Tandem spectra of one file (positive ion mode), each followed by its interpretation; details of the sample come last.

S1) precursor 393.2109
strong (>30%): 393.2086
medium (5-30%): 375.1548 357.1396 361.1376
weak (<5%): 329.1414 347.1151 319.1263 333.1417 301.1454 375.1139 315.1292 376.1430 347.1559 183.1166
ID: No annotation. tR 3.6 min.

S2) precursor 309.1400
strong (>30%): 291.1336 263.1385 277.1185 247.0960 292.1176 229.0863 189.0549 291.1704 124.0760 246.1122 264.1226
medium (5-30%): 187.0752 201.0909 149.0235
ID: Low-mass fragments fit 124.0760 C7H10NO+. tR 3.6 min.

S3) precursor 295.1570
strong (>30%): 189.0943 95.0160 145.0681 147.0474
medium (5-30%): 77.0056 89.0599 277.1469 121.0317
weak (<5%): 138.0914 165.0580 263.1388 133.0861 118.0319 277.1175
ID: Losses from the precursor: H2O to 277.1469. Ranked ion formulas (unconfirmed): C13H27O5S+ 0.79. If right, neutral C13H26O5S, [M+H]+. Assuming C13H27O5S+: fragment formulas: 277.1469 C13H25O4S+, 189.0943 C9H17O2S+, 147.0474 C6H11O2S+, 145.0681 C7H13OS+, 121.0317 C4H9O2S+, 95.0160 C2H7O2S+, 89.0599 C4H9O2+, 77.0056 C2H5OS+. tR 3.6 min.

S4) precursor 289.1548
strong (>30%): 257.1287 [C15H17N2O2+ (CH4O lost)]
medium (5-30%): 289.1567 [C16H21N2O3+ precursor] 229.1339 [C14H17N2O+ (C2H4O2 lost)]
weak (<5%): 214.1102 242.1051 228.1599 176.0920 271.1072 86.0967
ID: [M+H]+ of C16H20N2O3; best candidate, uncertain: COC(=O)c1ccc(C)cc1C1=NC(C)(C(C)C)C(=O)N1. tR 3.7 min.
Ranked candidates for C16H20N2O3 [M+H]+: COC(=O)c1ccc(C)cc1C1=NC(C)(C(C)C)C(=O)N1: 0.62 | Imazamethabenz methyl (meta), COC(=O)c1cc(C)ccc1C1=NC(C)(C(C)C)C(=O)N1: 0.16 | Rollipyrrole, C=CC1=C(C)C(=O)NC1(C=C1NC(=O)C(CC)=C1C)OC: 0.06 | CCC1=C(C)C(=O)NC1=Cc1[nH]c(C)c(C(=O)OC)c1C: 0.04 | other: 0.12

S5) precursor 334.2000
strong (>30%): 334.2018 [C19H28NO4+ precursor]
medium (5-30%): 122.0601 [C7H8NO+]
weak (<5%): 253.1069 299.1116 221.0947 316.1249 281.1020 94.0652 [C6H8N+] 86.0965 [C5H12N+] 175.0877 235.0962 [C13H15O4+ (C6H13N lost)] 316.1601 271.1175 176.1442 [C12H18N+]
ID: Tentative composition C19H28NO4+. tR 3.7 min.

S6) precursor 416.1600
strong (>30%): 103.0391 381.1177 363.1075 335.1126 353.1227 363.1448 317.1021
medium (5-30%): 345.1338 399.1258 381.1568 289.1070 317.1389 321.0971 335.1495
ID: Low-mass fragments fit 103.0391 C4H7O3+. tR 3.7 min.

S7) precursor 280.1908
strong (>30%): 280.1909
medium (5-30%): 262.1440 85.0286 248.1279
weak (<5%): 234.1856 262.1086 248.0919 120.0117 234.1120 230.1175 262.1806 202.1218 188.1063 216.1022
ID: Tentative composition C16H26NO3+. tR 3.7 min.

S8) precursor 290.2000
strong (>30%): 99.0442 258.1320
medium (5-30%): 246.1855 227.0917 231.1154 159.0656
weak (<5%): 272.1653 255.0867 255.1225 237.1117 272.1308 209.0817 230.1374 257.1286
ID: No annotation. tR 3.7 min.

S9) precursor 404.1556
strong (>30%): 369.1157 351.1067 [C17H19O8+ (2 H2O + NH3 lost)] 323.1117 87.0443 [C4H7O2+] 104.1071 305.1010 351.1440 263.0914 [C14H15O5+] 387.1235 333.0958 369.1609 333.1269 277.1073 [C15H17O5+] 341.1222
ID: Composition C17H26NO10+; not identified further. tR 3.7 min.

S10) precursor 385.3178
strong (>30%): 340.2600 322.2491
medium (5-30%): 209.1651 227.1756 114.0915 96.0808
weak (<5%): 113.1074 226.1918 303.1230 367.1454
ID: Losses from the precursor: C2H7N to 340.2600. Ranked ion formulas (unconfirmed): C20H41N4O3+ 0.78. If right, neutral C20H40N4O3, [M+H]+. Assuming C20H41N4O3+: fragment formulas: 340.2600 C18H34N3O3+, 322.2491 C18H32N3O2+, 227.1756 C12H23N2O2+, 209.1651 C12H21N2O+, 114.0915 C6H12NO+, 96.0808 C6H10N+. tR 3.7 min.

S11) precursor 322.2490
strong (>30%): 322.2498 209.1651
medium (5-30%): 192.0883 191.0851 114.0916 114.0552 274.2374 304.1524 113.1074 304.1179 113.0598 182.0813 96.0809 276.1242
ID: Tentative composition C18H32N3O2+. Another ion of the same compound would help confirm this. tR 3.7 min.

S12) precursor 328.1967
strong (>30%): 117.0547 [C5H9O3+]
medium (5-30%): 89.0598 [C4H9O2+ from *CCOCCO] 133.0860 [C6H13O3+ from *CCOCCOCCO] 311.1700 [C13H27O8+ (NH3 lost)] 161.0811 [C7H13O4+] 177.1124 [C8H17O4+ from *CCOCCOCCOCCO]
weak (<5%): 103.0754 [C5H11O2+] 103.0390 [C4H7O3+] 87.0442 99.0441 131.0704 147.1017 267.1440 223.1178
ID: Likely COC(=O)COCCOCCOCCOCCOCCO (C13H26O8, [M+NH4]+). tR 3.7 min.
Ranked candidates for C13H26O8 [M+NH4]+: COC(=O)COCCOCCOCCOCCOCCO: 0.73 | other: 0.27

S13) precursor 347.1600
strong (>30%): 315.1338 [C17H19N2O4+ (CH4O lost)] 347.1611 [C18H23N2O5+ precursor]
medium (5-30%): 241.0975 [C14H13N2O2+] 242.1052 283.1077 [C16H15N2O3+ (C2H8O2 lost)]
weak (<5%): 287.1393 [C16H19N2O3+ (C2H4O2 lost)] 255.1136 [C15H15N2O2+ (C3H8O3 lost)] 214.1105 329.1126 213.1036 227.1195
ID: Tentatively COc1cc(-c2nc3c(n2O)C(=O)CC(C)(C)C3)cc(OC)c1OC or a related isomer (C18H22N2O5, [M+H]+). tR 3.7 min.

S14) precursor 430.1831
strong (>30%): 144.0657 [C6H10NO3+] 84.0446 [C4H6NO+] 269.1133 [C12H17N2O5+]
medium (5-30%): 182.0813 [C9H12NO3+] 209.0926 [C10H13N2O3+] 227.1035 [C10H15N2O4+] 287.1244 [C12H19N2O6+] 395.1347 349.1289 377.1221 150.0550 [C8H8NO2+] 210.0764 [C10H12NO4+] 370.1619 [C16H24N3O7+ (C2H4O2 lost)] 116.0707 [C5H10NO2+]
ID: Tentative composition C18H28N3O9+. tR 3.8 min.

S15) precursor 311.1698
strong (>30%): 117.0547 [C5H9O3+] 89.0599 [C4H9O2+]
medium (5-30%): 294.1330 293.1476 133.0861 [C6H13O3+] 247.0954 266.1394 293.1000 201.0903 205.0842 275.0924 247.1317 177.0913 [C11H13O2+] 219.0998
ID: [M+H]+ of C13H26O8; best candidate, uncertain: COC(=O)COCCOCCOCCOCCOCCO. This scan alone may not settle the call. tR 3.8 min.
Ranked candidates for C13H26O8 [M+H]+: COC(=O)COCCOCCOCCOCCOCCO: 0.52 | other: 0.48

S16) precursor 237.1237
strong (>30%): 120.0809 [C8H10N+] 180.1021 [C10H14NO2+ (C2H3NO lost)]
medium (5-30%): 177.1026 [C10H13N2O+ (C2H4O2 lost)] 237.1243 [C12H17N2O3+ precursor]
weak (<5%): 163.0755 [C10H11O2+ (C2H6N2O lost)] 192.1020 [C11H14NO2+ (CH3NO lost)] 164.1072 [C10H14NO+ (C2H3NO2 lost)] 121.0649 205.1344 191.1056 109.0649 135.0806 219.1175 131.0494
ID: Tentatively methyl (2S)-2-[(2-aminoacetyl)amino]-3-phenylpropanoate, COC(=O)C(Cc1ccccc1)NC(=O)CN or a related isomer (C12H16N2O3, [M+H]+). tR 3.8 min.
Ranked candidates for C12H16N2O3 [M+H]+: methyl (2S)-2-[(2-aminoacetyl)amino]-3-phenylpropanoate, COC(=O)C(Cc1ccccc1)NC(=O)CN: 0.53 | other: 0.47

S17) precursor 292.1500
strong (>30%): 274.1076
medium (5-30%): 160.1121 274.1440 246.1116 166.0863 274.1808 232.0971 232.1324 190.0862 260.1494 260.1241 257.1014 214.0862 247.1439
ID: Losses from the precursor: CH4O to 260.1241. tR 3.8 min.

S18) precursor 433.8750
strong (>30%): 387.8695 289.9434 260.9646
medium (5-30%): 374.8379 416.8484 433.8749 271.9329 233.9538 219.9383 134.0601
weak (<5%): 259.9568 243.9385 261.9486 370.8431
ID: Reads as inorganic or metal-containing ion. tR 3.8 min.

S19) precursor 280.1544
strong (>30%): 280.1555 [C15H22NO4+ precursor] 85.0286 [C4H5O2+] 262.1445 [C15H20NO3+ (H2O lost)]
medium (5-30%): 245.1388 248.1280 [C14H18NO3+ (CH4O lost)] 125.0962 [C8H13O+] 262.1087 221.0810 [C12H13O4+ (C3H9N lost)] 230.1176 [C14H16NO2+ (CH6O2 lost)] 153.0913 [C9H13O2+] 171.1019 [C9H15O3+] 202.1227 [C13H16NO+ (C2H6O3 lost)] 91.0544 [C7H7+] 143.0495 [C10H7O+]
ID: Composition C15H22NO4+; not identified further. This scan alone may not settle the call. tR 3.8 min.

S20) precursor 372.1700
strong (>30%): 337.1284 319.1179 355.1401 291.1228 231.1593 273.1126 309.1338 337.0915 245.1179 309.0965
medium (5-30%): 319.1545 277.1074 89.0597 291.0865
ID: Reads as metal adduct ion. tR 3.8 min.

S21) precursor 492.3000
strong (>30%): 87.0442 [C4H7O2+]
medium (5-30%): 89.0598 [C4H9O2+] 113.0598 [C6H9O2+] 133.0861 [C6H13O3+] 131.0706 [C6H11O3+] 95.0492 [C6H7O+] 175.0965 [C8H15O4+] 157.0862 [C8H13O3+] 447.3470
weak (<5%): 177.1122 [C8H17O4+] 219.1225 86.0966 117.0911 439.2544
ID: Tentatively OCCOCCOCCOCCOCCOOCCOCCOCCOCCOCCO or a related isomer (C20H42O12, [M+NH4]+). tR 3.8 min.
Ranked candidates for C20H42O12 [M+NH4]+: OCCOCCOCCOCCOCCOOCCOCCOCCOCCOCCO: 0.20 | other: 0.80

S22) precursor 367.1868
strong (>30%): 367.1877 [C18H27N2O6+ precursor]
medium (5-30%): 233.1292 [C13H17N2O2+] 349.1765 [C18H25N2O5+ (H2O lost)] 349.1357 335.1236
weak (<5%): 303.1244 221.1294 [C12H17N2O2+] 331.1205 285.1148 243.1012 [C15H15O3+] 321.1390 257.1187 317.1502 [C17H21N2O4+ (CH6O2 lost)] 317.1128
ID: Tentative composition C18H27N2O6+. This scan alone may not settle the call. tR 3.8 min.

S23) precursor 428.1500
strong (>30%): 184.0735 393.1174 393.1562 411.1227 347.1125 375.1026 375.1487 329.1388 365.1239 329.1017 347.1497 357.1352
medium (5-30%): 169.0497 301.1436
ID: Losses from the precursor: NH3 to 411.1227. Low-mass fragments fit 169.0497 C8H9O4+. tR 3.8 min.

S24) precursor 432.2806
strong (>30%): 89.0598 [C4H9O2+ from *CCOCCO] 133.0860 [C6H13O3+ from *CCOCCOCCO]
medium (5-30%): 177.1123 [C8H17O4+ from *CCOCCOCCOCCO] 415.2542 [C18H39O10+ (NH3 lost)] 87.0442 [C4H7O2+]
weak (<5%): 221.1387 131.0704 327.2013 371.2281 283.1743 175.0964
ID: Likely Nonaethylene glycol, OCCOCCOCCOCCOCCOCCOCCOCCOCCO (C18H38O10, [M+NH4]+). Likely class: Organooxygen compounds. tR 3.8 min.
Ranked candidates for C18H38O10 [M+NH4]+: Nonaethylene glycol, OCCOCCOCCOCCOCCOCCOCCOCCOCCO: 0.88 | other: 0.12

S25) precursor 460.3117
strong (>30%): 89.0598 [C4H9O2+] 133.0861 [C6H13O3+] 415.2543 [C18H39O10+ (C2H7N lost)] 177.1124 [C8H17O4+]
medium (5-30%): 460.3126 [C20H46NO10+ precursor] 221.1389 [C10H21O5+] 87.0442 [C4H7O2+]
weak (<5%): 327.2019 283.1758 371.2281 407.1337 131.0704 447.3484 425.1450
ID: [M+NH4]+ of C20H42O10; best candidate, uncertain: PEG-10EO, CCOCCOCCOCCOCCOCCOCCOCCOCCOCCO. Likely class: Organooxygen compounds. tR 3.8 min.
Ranked candidates for C20H42O10 [M+NH4]+: PEG-10EO, CCOCCOCCOCCOCCOCCOCCOCCOCCOCCO: 0.54 | other: 0.46

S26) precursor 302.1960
strong (>30%): 302.1976 [C15H28NO5+ precursor] 99.0805 [C6H11O+] 81.0701 [C6H9+]
medium (5-30%): 99.0442 [C5H7O2+] 243.1230 [C12H19O5+ (C3H9N lost)] 85.0286 [C4H5O2+] 85.0650 [C5H9O+]
weak (<5%): 159.1023 [C8H15O3+] 144.1020 [C7H14NO2+] 141.0910 [C8H13O2+] 145.0498 267.1238 79.0545 249.1123
ID: Tentative composition C15H28NO5+. tR 3.9 min.

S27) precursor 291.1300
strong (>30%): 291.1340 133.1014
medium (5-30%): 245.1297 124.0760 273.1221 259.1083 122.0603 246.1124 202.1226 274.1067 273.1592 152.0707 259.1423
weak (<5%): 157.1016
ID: Low-mass fragments fit 152.0707 C8H10NO2+, 133.1014 C10H13+, 124.0760 C7H10NO+, 122.0603 C7H8NO+. tR 3.9 min.

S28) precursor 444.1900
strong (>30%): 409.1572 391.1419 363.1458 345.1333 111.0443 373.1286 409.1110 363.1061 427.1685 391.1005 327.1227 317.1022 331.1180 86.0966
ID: Low-mass fragments fit 111.0443 C6H7O2+, 86.0966 C5H12N+. Commonly read as 86.0966 (leucine or isoleucine immonium), though other structures fit. tR 3.9 min.

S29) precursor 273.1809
strong (>30%): 114.0915 [C6H12NO+] 121.0649 [C8H9O+]
medium (5-30%): 255.1123 241.1550 [C12H21N2O3+ (CH4O lost)] 163.0756 [C10H11O2+] 181.0862 [C10H13O3+ (C3H12N2O lost)] 111.0442 [C6H7O2+] 135.0806 [C9H11O+] 93.0701 [C7H9+] 100.0757 [C5H10NO+] 117.0698 [C9H9+] 109.0649 [C7H9O+] 224.1292 [C12H18NO3+ (CH7NO lost)] 123.0804 [C8H11O+]
ID: Tentatively 5-(6-acetamidohexanoylamino)pentanoic acid, CC(=O)NCCCCCC(=O)NCCCCC(=O)O or a related isomer (C13H24N2O4, [M+H]+). Likely class: Fatty Acyls. tR 3.9 min.

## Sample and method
Source given for the study: environmental samples
Acquired on: Q Exactive
Run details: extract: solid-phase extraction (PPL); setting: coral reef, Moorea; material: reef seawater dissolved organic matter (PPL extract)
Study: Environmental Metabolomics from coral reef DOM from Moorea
